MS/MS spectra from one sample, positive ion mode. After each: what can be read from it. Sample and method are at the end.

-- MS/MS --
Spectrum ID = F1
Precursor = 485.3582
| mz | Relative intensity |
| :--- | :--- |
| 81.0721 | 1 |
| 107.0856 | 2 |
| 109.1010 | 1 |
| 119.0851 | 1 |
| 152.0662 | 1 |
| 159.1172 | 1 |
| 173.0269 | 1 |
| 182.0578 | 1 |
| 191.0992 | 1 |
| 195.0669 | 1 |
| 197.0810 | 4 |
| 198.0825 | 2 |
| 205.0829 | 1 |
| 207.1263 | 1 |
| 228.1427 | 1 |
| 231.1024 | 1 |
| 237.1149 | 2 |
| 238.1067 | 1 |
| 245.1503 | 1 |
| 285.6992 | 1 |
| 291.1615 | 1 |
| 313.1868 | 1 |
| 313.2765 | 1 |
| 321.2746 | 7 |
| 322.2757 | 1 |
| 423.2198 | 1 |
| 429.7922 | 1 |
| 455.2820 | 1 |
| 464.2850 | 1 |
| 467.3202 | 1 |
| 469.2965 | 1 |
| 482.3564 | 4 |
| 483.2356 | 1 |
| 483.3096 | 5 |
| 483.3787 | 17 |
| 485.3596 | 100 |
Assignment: By mass alone: 109.1010 C8H13+, 107.0856 C8H11+. No formula scored well. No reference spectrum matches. It comes off at 9.7 min.

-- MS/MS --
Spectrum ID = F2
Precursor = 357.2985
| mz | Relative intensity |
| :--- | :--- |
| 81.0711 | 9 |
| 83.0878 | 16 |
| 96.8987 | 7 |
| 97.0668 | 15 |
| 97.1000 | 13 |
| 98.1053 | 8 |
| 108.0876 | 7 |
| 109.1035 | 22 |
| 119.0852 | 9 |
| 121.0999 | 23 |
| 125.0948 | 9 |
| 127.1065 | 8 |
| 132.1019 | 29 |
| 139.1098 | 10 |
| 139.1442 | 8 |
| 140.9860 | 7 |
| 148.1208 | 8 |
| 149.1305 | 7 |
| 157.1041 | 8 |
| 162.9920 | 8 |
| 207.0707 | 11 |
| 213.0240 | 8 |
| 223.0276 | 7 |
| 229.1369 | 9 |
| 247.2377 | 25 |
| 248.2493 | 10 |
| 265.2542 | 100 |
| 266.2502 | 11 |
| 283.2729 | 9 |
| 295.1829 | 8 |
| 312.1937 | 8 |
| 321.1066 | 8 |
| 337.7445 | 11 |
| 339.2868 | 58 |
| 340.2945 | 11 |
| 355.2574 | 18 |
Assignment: The ion is C21H41O4+. It comes off at 9.7 min.

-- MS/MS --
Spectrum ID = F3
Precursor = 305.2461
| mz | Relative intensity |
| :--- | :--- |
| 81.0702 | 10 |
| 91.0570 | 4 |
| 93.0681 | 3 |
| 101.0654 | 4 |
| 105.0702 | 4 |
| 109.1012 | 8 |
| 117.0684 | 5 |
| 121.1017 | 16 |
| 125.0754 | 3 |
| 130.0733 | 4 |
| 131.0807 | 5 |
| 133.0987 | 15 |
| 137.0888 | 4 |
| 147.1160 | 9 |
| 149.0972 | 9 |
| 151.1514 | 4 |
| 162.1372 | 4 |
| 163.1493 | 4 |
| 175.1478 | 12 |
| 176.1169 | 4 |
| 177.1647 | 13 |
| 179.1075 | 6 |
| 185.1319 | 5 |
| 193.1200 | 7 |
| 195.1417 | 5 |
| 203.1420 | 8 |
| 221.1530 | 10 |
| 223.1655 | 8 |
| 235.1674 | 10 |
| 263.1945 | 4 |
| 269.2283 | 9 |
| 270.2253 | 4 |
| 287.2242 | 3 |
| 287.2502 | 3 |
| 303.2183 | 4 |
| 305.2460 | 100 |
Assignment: The ion is C20H33O2+. It comes off at 9.7 min.

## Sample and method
Sample origin: Mus musculus
Acquired on: maXis
Preparation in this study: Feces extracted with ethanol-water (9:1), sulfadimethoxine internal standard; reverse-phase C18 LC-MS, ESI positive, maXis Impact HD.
This injection: health: FVB, NASH driven HCC; method: reverse phase C18, ESI positive, maXis Impact HD; antibiotics: none; time: 5 months; extract: ethanol-water (9:1); treatment: high-fat diet; material: feces; strain: FVB
Dataset: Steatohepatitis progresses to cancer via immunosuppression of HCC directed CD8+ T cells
